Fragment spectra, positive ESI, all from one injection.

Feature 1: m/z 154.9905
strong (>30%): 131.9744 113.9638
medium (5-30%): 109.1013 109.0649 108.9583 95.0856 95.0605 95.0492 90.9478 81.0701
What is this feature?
Likely iron adduct ion: FeC4H7N2O+. Confidence 0.92. Elutes at 0.6 min.

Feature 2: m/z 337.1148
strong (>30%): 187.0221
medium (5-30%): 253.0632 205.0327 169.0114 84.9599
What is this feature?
Candidate ion formulas, none certain: C14H17N4O6+ (score 0.18, explains 60%). Elutes at 0.9 min.

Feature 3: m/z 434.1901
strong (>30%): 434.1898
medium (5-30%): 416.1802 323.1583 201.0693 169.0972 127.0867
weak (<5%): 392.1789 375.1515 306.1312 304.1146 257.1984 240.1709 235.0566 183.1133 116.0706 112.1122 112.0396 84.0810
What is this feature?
Likely formula C17H31N5O4S2 ([M+H]+, ion C17H32N5O4S2+). Confidence 0.83. Elutes at 1.0 min.
Assigned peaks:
  m/z 84.0810 C5H10N+
  m/z 112.0396 C5H6NO2+
  m/z 112.1122 C7H14N+
  m/z 116.0706 C5H10NO2+
  m/z 127.0867 C6H11N2O+
  m/z 169.0972 C8H13N2O2+
  m/z 183.1133 C9H15N2O2+
  m/z 235.0566 C8H15N2O2S2+
  m/z 240.1709 C12H22N3O2+
  m/z 257.1984 C12H25N4O2+
  m/z 304.1146 C12H22N3O2S2+
  m/z 306.1312 C12H24N3O2S2+
  m/z 323.1583 C12H27N4O2S2+
  m/z 375.1515 C15H27N4O3S2+ (loss of C2H5NO)
  m/z 392.1789 C15H30N5O3S2+ (loss of C2H2O)
  m/z 416.1802 C17H30N5O3S2+ (loss of H2O)
  m/z 434.1898 C17H32N5O4S2+ precursor

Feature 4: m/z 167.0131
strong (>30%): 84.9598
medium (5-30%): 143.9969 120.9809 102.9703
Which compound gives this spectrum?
Likely inorganic or metal-containing ion. Confidence 0.80. Elutes at 0.6 min.

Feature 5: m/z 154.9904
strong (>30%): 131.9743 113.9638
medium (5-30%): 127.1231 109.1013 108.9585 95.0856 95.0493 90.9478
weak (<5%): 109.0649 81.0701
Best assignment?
Likely iron adduct ion: FeC4H7N2O+. Confidence 0.92. Elutes at 1.1 min.

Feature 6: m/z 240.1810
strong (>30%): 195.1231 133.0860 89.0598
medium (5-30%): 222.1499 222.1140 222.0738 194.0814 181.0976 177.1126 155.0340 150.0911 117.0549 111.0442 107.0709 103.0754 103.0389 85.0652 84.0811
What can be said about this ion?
Likely formula C10H22O5 ([M+NH4]+, ion C10H26NO5+). Class: Organooxygen compounds. Confidence 0.88. Elutes at 1.1 min.
Candidates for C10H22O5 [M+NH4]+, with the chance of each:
  3,6,9,12-Tetraoxatetradecan-1-ol, CCOCCOCCOCCOCCO 0.43
  something else 0.57
Assigned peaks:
  m/z 85.0652 C5H9O+
  m/z 89.0598 C4H9O2+
  m/z 103.0389 C4H7O3+
  m/z 103.0754 C5H11O2+
  m/z 107.0709 C4H11O3+
  m/z 111.0442 C6H7O2+
  m/z 117.0549 C5H9O3+
  m/z 177.1126 C8H17O4+ (loss of C2H9NO)
  m/z 195.1231 C8H19O5+ (loss of C2H7N)

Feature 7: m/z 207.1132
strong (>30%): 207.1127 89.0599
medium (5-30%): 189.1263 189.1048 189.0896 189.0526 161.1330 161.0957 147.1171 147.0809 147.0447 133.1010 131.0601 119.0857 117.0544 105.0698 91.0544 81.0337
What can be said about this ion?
Likely formula C11H14N2O2 ([M+H]+, ion C11H15N2O2+). Confidence 0.77. Elutes at 1.1 min.
Assigned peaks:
  m/z 81.0337 C5H5O+
  m/z 91.0544 C7H7+
  m/z 105.0698 C8H9+
  m/z 119.0857 C9H11+ (loss of C2H4N2O2)
  m/z 131.0601 C8H7N2+ (loss of C3H8O2)
  m/z 147.0447 C9H7O2+ (loss of C2H8N2)
  m/z 147.0809 C10H11O+ (loss of CH4N2O)
  m/z 207.1127 C11H15N2O2+ precursor

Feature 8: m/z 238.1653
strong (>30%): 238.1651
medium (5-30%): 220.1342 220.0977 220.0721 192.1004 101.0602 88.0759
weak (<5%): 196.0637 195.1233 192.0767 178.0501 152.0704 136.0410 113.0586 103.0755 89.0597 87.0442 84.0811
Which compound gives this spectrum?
Ion formula probably C10H24NO5+. A better scan would help confirm this. Elutes at 1.1 min.

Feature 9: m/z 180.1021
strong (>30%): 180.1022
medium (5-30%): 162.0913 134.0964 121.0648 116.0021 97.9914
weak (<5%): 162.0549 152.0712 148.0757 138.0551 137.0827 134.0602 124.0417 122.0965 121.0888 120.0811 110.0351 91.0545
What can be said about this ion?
Likely formula C10H13NO2 ([M+H]+, ion C10H14NO2+). Confidence 0.90. Elutes at 1.1 min.
Candidates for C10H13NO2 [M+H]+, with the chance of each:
  fusaric acid, CCCCc1ccc(C(=O)O)nc1 0.19
  3-(5-ethyl-2-pyridinyl)propanoic acid, CCc1ccc(CCC(=O)O)nc1 0.04
  something else 0.77
Assigned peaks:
  m/z 91.0545 C7H7+ (loss of C3H7NO2)
  m/z 120.0811 C8H10N+ (loss of C2H4O2)
  m/z 121.0648 C8H9O+ (loss of C2H5NO)
  m/z 121.0888 C8H11N+•
  m/z 122.0965 C8H12N+ (loss of C2H2O2)
  m/z 134.0602 C8H8NO+ (loss of C2H6O)
  m/z 134.0964 C9H12N+ (loss of CH2O2)
  m/z 137.0827 C8H11NO+•
  m/z 138.0551 C7H8NO2+ (loss of C3H6)
  m/z 148.0757 C9H10NO+ (loss of CH4O)
  m/z 152.0712 C8H10NO2+ (loss of C2H4)
  m/z 162.0913 C10H12NO+ (loss of H2O)
  m/z 180.1022 C10H14NO2+ precursor

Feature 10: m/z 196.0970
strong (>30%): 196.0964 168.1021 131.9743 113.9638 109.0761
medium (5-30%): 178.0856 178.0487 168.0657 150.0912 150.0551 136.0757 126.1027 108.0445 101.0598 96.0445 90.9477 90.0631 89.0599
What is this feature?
Ion formula probably C10H14NO3+. Elutes at 1.1 min.

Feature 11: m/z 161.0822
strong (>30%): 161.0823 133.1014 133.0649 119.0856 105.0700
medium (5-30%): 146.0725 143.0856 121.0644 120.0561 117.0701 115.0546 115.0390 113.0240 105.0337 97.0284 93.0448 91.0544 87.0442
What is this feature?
Ion formula C8H9N4+; adduct and structure open. A better scan would help confirm this. Elutes at 0.4 min.

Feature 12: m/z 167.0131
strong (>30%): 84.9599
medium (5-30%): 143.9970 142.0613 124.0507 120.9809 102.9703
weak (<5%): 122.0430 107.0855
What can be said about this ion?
Likely inorganic or metal-containing ion. A better scan would help confirm this. Confidence 0.78. Elutes at 1.1 min.

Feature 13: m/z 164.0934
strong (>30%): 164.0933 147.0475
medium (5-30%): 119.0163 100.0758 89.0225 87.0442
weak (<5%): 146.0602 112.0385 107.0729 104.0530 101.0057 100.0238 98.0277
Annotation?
Likely formula C7H9N5 ([M+H]+, ion C7H10N5+). Elutes at 1.1 min.

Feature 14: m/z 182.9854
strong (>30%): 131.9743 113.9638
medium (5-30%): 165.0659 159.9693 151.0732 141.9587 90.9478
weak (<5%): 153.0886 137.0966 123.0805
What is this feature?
Likely inorganic or metal-containing ion. A better scan would help confirm this. Confidence 0.78. Elutes at 1.1 min.

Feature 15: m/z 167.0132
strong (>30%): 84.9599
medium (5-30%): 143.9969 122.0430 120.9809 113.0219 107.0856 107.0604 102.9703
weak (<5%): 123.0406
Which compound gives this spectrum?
Likely inorganic or metal-containing ion. Confidence 0.80. Elutes at 1.0 min.

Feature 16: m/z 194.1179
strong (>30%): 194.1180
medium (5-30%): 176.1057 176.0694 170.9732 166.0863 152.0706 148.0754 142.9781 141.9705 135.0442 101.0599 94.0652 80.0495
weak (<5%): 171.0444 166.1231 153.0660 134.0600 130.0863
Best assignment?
Likely formula C11H15NO2 ([M+H]+, ion C11H16NO2+). Confidence 0.78. Elutes at 1.0 min.
Assigned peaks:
  m/z 80.0495 C5H6N+
  m/z 94.0652 C6H8N+
  m/z 101.0599 C5H9O2+ (loss of C6H7N)
  m/z 130.0863 C6H12NO2+ (loss of C5H4)
  m/z 134.0600 C8H8NO+ (loss of C3H8O)
  m/z 135.0442 C8H7O2+ (loss of C3H9N)
  m/z 148.0754 C9H10NO+ (loss of C2H6O)
  m/z 152.0706 C8H10NO2+ (loss of C3H6)
  m/z 166.0863 C9H12NO2+ (loss of C2H4)
  m/z 166.1231 C10H16NO+ (loss of CO)
  m/z 194.1180 C11H16NO2+ precursor

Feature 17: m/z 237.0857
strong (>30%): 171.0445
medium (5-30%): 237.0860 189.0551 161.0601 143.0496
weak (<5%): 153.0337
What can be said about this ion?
Likely calcium adduct ion: CaC11H19NS+. Confidence 0.50. Elutes at 0.8 min.

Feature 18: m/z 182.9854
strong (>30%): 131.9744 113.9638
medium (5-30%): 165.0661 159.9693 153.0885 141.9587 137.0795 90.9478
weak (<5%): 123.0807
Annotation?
Likely inorganic or metal-containing ion. A better scan would help confirm this. Confidence 0.78. Elutes at 1.0 min.

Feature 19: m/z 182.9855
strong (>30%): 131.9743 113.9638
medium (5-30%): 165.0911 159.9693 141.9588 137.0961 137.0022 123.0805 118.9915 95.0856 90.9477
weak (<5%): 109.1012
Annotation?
Likely iron adduct ion: FeC5H7N2O2+. A better scan would help confirm this. Confidence 0.92. Elutes at 0.6 min.

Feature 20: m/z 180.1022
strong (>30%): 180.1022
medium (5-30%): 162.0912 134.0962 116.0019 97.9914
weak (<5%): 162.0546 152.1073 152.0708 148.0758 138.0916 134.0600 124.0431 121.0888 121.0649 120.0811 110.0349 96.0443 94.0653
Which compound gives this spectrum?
Likely formula C10H13NO2 ([M+H]+, ion C10H14NO2+). Confidence 0.88. Elutes at 1.0 min.
Candidates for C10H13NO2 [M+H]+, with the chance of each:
  fusaric acid, CCCCc1ccc(C(=O)O)nc1 0.19
  3-(5-ethyl-2-pyridinyl)propanoic acid, CCc1ccc(CCC(=O)O)nc1 0.04
  something else 0.77
Assigned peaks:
  m/z 94.0653 C6H8N+ (loss of C4H6O2)
  m/z 96.0443 C5H6NO+ (loss of C5H8O)
  m/z 120.0811 C8H10N+ (loss of C2H4O2)
  m/z 121.0649 C8H9O+ (loss of C2H5NO)
  m/z 121.0888 C8H11N+•
  m/z 134.0600 C8H8NO+ (loss of C2H6O)
  m/z 134.0962 C9H12N+ (loss of CH2O2)
  m/z 138.0916 C8H12NO+ (loss of C2H2O)
  m/z 148.0758 C9H10NO+ (loss of CH4O)
  m/z 152.0708 C8H10NO2+ (loss of C2H4)
  m/z 152.1073 C9H14NO+ (loss of CO)
  m/z 162.0912 C10H12NO+ (loss of H2O)
  m/z 180.1022 C10H14NO2+ precursor

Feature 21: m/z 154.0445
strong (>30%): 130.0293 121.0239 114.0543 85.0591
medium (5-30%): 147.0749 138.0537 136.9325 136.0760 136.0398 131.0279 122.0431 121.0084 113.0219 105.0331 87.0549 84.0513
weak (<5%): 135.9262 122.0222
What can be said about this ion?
Small ions: 87.0549 C3H7N2O+. Elutes at 0.7 min.

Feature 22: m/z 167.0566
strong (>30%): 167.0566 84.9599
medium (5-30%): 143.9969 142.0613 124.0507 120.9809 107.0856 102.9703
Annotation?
Ion formula probably C6H7N4O2+. Some main peaks are unassigned, so the spectrum may be mixed. Elutes at 1.1 min.

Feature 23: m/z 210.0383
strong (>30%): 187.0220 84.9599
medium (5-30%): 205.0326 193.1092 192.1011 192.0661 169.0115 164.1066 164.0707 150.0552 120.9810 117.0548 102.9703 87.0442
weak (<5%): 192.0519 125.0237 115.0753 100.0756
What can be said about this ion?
Small ions: 117.0548 C5H9O3+, 87.0442 C4H7O2+. Elutes at 1.0 min.

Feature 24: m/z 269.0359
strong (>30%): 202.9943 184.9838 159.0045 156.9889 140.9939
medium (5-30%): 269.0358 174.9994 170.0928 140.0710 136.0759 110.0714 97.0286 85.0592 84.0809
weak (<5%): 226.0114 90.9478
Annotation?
Small ions: 110.0714 C5H8N3+. Elutes at 0.9 min.

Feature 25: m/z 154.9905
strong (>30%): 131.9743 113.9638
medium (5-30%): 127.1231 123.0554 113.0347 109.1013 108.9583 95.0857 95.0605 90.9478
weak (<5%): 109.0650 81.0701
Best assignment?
Likely iron adduct ion: FeC4H7N2O+. Confidence 0.92. Elutes at 1.0 min.

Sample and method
Source given for the study: environmental samples
Instrument: Q Exactive
Material: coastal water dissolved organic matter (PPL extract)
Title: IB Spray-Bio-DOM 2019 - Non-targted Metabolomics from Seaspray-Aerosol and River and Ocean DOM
